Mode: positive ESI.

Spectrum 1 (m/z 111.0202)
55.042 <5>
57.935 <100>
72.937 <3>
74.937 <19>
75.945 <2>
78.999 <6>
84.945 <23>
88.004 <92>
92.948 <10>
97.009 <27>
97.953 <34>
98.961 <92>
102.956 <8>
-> Reads as inorganic or metal-containing ion. Eluted at 11.1 min.

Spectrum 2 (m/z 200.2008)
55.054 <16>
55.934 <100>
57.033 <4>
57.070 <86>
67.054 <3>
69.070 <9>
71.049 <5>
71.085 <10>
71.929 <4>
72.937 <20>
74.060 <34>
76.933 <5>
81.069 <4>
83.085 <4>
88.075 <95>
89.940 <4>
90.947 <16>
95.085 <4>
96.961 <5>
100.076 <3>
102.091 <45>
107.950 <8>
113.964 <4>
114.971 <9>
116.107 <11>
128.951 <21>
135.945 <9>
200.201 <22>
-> Ion C12H26NO+, likely [M+H]+ of C12H25NO; structure open. Eluted at 11.3 min.
Peak formulas, by exact mass: 200.201: C12H26NO+ (precursor); 116.107: C6H14NO+; 102.091: C5H12NO+; 95.085: C7H11+; 88.075: C4H10NO+; 83.085: C6H11+; 81.069: C6H9+; 74.060: C3H8NO+; 71.085: C5H11+; 71.049: C4H7O+; 69.070: C5H9+; 57.070: C4H9+; 55.054: C4H7+
Ranked candidates for C12H25NO [M+H]+: 11% Dodecanamide, CCCCCCCCCCCC(N)=O; 89% something else

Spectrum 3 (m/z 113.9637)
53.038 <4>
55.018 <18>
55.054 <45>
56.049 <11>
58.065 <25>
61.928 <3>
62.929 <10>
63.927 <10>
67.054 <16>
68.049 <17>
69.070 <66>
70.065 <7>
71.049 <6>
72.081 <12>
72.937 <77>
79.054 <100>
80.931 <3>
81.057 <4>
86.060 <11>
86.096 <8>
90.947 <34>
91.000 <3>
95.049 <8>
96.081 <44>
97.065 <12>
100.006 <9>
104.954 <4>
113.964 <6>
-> No formula scored well. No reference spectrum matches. Eluted at 11.3 min.

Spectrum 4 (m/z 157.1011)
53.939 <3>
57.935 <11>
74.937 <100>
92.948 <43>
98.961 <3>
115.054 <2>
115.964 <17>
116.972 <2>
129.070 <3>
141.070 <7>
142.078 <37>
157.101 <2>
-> Ion formula C12H13+; adduct and structure open. A better scan would help confirm this. Some main peaks are unassigned, so the spectrum may be mixed. Eluted at 11.3 min.

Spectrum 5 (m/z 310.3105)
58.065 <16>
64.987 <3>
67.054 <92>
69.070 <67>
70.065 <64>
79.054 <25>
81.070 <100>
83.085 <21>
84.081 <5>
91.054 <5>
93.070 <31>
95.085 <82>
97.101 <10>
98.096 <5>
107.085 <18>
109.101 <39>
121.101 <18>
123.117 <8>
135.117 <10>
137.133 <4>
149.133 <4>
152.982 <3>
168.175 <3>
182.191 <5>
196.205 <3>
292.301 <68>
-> Ion formula C20H40NO+; adduct and structure open. Eluted at 11.2 min.
Peak formulas, by exact mass: 182.191: C12H24N+; 135.117: C10H15+; 123.117: C9H15+; 121.101: C9H13+; 109.101: C8H13+; 107.085: C8H11+; 98.096: C6H12N+; 97.101: C7H13+; 95.085: C7H11+; 93.070: C7H9+; 91.054: C7H7+; 84.081: C5H10N+; 83.085: C6H11+; 81.070: C6H9+; 79.054: C6H7+; 70.065: C4H8N+; 69.070: C5H9+; 67.054: C5H7+; 58.065: C3H8N+
Ranked candidates for C20H39NO [M+H]+: 16% 2-aminoicos-11-en-3-one, CCCCCCCCC=CCCCCCCCC(=O)C(C)N; 84% something else

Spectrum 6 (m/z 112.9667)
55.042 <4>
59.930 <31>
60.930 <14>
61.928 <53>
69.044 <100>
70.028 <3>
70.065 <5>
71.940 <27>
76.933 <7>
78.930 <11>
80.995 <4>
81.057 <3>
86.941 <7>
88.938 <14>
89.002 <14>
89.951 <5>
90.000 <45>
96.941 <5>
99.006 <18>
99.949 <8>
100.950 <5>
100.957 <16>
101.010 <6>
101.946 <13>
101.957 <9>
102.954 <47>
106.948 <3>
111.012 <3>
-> Reads as inorganic or metal-containing ion. Eluted at 11.3 min.

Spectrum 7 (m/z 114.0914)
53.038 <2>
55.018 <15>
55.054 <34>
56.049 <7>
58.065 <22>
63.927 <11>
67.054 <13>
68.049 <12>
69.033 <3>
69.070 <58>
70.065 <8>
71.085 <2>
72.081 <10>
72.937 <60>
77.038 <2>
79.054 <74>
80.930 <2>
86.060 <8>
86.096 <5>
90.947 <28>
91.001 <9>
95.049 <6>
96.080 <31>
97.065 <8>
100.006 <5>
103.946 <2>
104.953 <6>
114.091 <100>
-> Ion C6H12NO+, likely [M+H]+ of C6H11NO; structure open. Eluted at 11.1 min.
Peak formulas, by exact mass: 114.091: C6H12NO+ (precursor); 97.065: C6H9O+; 96.080: C6H10N+; 86.096: C5H12N+; 86.060: C4H8NO+; 79.054: C6H7+; 72.081: C4H10N+; 70.065: C4H8N+; 69.070: C5H9+; 68.049: C4H6N+; 67.054: C5H7+; 58.065: C3H8N+; 56.049: C3H6N+; 55.054: C4H7+; 55.018: C3H3O+
Ranked candidates: 12% Caprolactam, OC1=NCCCCC1 as [M+H]+; 4% Aminocaproic acid, NCCCCCC(=O)O as [M+H-H2O]+; 4% Leucine, CC(C)CC(N)C(=O)O as [M+H-H2O]+; 3% 3-iminohexan-2-one, CCCC(=N)C(C)=O as [M+H]+; 77% something else

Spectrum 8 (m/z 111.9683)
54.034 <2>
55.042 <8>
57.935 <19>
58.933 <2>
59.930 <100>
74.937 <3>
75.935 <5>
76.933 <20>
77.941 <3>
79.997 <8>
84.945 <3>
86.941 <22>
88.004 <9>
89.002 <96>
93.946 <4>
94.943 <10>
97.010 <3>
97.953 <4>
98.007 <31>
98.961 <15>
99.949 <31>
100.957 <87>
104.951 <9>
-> Reads as inorganic or metal-containing ion. Eluted at 11.3 min.

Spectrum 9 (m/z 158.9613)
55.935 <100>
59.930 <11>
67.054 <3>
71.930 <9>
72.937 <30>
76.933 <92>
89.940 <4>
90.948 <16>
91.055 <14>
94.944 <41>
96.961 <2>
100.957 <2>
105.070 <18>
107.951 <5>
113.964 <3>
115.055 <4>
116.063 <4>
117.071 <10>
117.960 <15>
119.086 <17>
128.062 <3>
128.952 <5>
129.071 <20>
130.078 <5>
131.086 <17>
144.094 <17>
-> Likely iron adduct ion: FeC3H5NO3+. Eluted at 11.2 min.

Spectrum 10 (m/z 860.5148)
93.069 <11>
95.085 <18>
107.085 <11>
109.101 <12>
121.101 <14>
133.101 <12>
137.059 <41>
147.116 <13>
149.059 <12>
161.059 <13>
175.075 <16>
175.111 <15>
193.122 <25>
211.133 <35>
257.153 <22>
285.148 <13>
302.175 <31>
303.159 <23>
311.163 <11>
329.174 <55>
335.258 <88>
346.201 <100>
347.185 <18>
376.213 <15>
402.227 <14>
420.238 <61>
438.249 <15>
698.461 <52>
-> Precursor loses C6H10O5 to 698.461. Low-mass fragments fit 147.116 C11H15+, 133.101 C10H13+, 121.101 C9H13+, 109.101 C8H13+, 107.085 C8H11+, 95.085 C7H11+, 93.069 C7H9+. No formula scored well. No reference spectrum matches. Eluted at 11.2 min.

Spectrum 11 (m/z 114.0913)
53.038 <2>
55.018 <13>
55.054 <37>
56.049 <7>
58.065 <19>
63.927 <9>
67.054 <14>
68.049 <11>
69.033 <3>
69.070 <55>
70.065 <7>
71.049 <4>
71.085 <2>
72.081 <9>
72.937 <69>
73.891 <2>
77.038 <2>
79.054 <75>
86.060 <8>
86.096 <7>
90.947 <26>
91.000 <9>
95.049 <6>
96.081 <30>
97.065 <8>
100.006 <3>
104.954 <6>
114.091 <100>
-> Ion C6H12NO+, likely [M+H]+ of C6H11NO; structure open. Eluted at 11.2 min.
Peak formulas, by exact mass: 114.091: C6H12NO+ (precursor); 97.065: C6H9O+; 96.081: C6H10N+; 86.096: C5H12N+; 86.060: C4H8NO+; 79.054: C6H7+; 72.081: C4H10N+; 71.049: C4H7O+; 70.065: C4H8N+; 69.070: C5H9+; 68.049: C4H6N+; 67.054: C5H7+; 58.065: C3H8N+; 56.049: C3H6N+; 55.054: C4H7+; 55.018: C3H3O+
Ranked candidates: 12% Caprolactam, OC1=NCCCCC1 as [M+H]+; 4% Aminocaproic acid, NCCCCCC(=O)O as [M+H-H2O]+; 4% Leucine, CC(C)CC(N)C(=O)O as [M+H-H2O]+; 3% 3-iminohexan-2-one, CCCC(=N)C(C)=O as [M+H]+; 77% something else

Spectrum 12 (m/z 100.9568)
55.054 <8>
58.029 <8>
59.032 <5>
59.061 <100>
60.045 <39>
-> No formula scored well. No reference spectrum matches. Eluted at 11.2 min.

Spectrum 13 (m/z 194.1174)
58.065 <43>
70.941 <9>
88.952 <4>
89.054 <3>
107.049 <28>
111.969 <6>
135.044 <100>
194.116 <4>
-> Tentatively (4-carboxyphenyl)methyl-trimethylazanium, C[N+](C)(C)Cc1ccc(C(=O)O)cc1 or a related isomer (C11H16NO2, [M]+). Eluted at 11.3 min.
Peak formulas, by exact mass: 194.116: C11H16NO2+ (precursor); 135.044: C8H7O2+; 107.049: C7H7O+; 58.065: C3H8N+
Ranked candidates for C11H16NO2 [M]+: 48% (4-carboxyphenyl)methyl-trimethylazanium, C[N+](C)(C)Cc1ccc(C(=O)O)cc1; 6% (3-carboxyphenyl)methyl-trimethylazanium, C[N+](C)(C)Cc1cccc(C(=O)O)c1; 46% something else

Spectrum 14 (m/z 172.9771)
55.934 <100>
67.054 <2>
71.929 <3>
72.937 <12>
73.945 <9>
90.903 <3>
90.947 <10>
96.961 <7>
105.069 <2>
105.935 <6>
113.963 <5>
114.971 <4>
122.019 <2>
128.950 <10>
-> Reads as inorganic or metal-containing ion. Eluted at 11.2 min.

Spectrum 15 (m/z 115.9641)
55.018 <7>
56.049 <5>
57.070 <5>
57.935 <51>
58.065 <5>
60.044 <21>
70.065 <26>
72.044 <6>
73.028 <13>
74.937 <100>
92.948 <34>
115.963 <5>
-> Likely nickel adduct ion: NiC2H4NO+. Eluted at 11.2 min.

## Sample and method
Source: Piper
Acquired on: Orbitrap ID-X
Preparation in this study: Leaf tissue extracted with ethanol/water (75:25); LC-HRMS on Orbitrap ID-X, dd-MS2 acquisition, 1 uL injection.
Extract: ethanol/water 75:25
Method: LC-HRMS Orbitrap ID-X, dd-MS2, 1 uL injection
Material: leaf
Dataset: Piper Plants LC-HRMS Screening
